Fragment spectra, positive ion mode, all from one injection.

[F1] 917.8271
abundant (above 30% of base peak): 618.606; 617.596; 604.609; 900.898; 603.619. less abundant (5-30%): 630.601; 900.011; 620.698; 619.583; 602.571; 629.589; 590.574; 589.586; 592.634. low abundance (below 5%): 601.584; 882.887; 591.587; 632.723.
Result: Best ion formula, uncertain: C57H109N2O6+. This ion alone may not settle the call. (p = 0.90). RT = 28.4 min.
Assigned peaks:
- 602.571 = C36H76NO5+
- 603.619 = C40H79N2O+
- 617.596 = C40H77N2O2+
- 629.589 = C42H77O3+
- 630.601 = C38H80NO5+

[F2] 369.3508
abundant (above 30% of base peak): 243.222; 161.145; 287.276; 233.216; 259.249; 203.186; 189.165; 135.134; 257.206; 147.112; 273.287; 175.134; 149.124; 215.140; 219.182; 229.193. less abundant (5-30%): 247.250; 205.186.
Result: Ion formula C27H45+; adduct and structure open. This scan alone may not settle the call. Some main peaks are unassigned, so the spectrum may be mixed. RT = 28.6 min

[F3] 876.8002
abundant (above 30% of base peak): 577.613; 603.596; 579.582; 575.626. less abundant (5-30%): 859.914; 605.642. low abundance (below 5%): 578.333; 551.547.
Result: Ion formula C55H106NO6+; adduct and structure open. This scan alone may not settle the call. RT = 28.4 min

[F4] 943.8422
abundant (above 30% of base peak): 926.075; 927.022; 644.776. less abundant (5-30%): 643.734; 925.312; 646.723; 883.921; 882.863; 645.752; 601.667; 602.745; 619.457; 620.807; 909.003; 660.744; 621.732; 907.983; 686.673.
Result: Best ion formula, uncertain: C59H111N2O6+. This ion alone may not settle the call. RT = 28.3 min

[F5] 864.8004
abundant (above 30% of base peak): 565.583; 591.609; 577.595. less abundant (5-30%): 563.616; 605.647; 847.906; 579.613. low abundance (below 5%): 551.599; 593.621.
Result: Best ion formula, uncertain: C54H106NO6+. RT = 28.5 min

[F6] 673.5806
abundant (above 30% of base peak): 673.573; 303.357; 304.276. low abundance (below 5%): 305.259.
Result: Ion formula C45H76NaO2+; adduct and structure open. The selected precursor is its M+2 isotope peak. RT = 28.6 min

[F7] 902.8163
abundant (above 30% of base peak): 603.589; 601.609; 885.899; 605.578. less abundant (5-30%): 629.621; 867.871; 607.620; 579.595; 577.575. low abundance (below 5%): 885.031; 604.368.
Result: Ion formula C57H108NO6+; adduct and structure open. RT = 28.4 min

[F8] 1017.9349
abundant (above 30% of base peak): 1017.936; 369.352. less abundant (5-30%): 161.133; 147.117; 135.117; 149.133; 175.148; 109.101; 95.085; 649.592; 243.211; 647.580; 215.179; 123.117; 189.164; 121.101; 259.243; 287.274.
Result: Fragments with one fitting formula: 161.133 C12H17+, 149.133 C11H17+, 147.117 C11H15+, 135.117 C10H15+, 123.117 C9H15+, 121.101 C9H13+, 109.101 C8H13+, 95.085 C7H11+. RT = 28.6 min

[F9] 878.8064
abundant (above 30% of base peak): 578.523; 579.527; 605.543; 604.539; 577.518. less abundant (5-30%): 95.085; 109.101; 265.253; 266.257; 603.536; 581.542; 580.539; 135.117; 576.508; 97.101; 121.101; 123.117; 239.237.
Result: Best ion formula, uncertain: C55H106NO6+. The selected precursor is its M+2 isotope peak. RT = 28.3 min

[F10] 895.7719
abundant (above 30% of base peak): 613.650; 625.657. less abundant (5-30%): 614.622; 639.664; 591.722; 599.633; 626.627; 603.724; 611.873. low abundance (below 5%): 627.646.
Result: Ion formula C56H104NaO6+; adduct and structure open. This scan alone may not settle the call. RT = 28.5 min

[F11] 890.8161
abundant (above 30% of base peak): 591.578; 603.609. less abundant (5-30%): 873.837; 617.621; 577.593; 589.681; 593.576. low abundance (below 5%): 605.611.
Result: Best ion formula, uncertain: C56H108NO6+. RT = 28.5 min

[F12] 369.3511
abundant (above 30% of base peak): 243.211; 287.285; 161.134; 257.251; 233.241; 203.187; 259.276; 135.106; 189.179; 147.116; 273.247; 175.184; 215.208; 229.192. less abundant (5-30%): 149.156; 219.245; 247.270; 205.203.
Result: Best ion formula, uncertain: C27H45+. Some main peaks are unassigned, so the spectrum may be mixed. RT = 28.4 min

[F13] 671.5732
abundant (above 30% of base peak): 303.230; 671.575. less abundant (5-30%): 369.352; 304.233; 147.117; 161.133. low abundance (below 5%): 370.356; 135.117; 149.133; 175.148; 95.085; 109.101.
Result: A weak lead: CE 18:2, C45H76O2, [M+Na]+. (p = 0.57). RT = 28.5 min.
Assigned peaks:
- 147.117 = C11H15+
- 161.133 = C12H17+
- 303.230 = C18H32NaO2+
- 369.352 = C27H45+
- 671.575 = C45H76NaO2+ precursor

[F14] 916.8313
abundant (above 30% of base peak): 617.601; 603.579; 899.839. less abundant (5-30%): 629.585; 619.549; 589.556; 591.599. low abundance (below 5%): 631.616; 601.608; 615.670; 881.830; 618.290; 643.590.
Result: Best ion formula, uncertain: C58H110NO6+. RT = 28.5 min

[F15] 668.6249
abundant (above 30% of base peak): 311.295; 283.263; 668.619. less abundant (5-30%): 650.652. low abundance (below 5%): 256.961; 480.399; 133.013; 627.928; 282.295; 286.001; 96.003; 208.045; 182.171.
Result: A weak lead: CE 18:2, C45H76O2, [M+NH4]+. The selected precursor is its M+2 isotope peak. (p = 0.57). RT = 28.7 min

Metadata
Organism: Homo sapiens
Instrument: LTQ Velos ETD
This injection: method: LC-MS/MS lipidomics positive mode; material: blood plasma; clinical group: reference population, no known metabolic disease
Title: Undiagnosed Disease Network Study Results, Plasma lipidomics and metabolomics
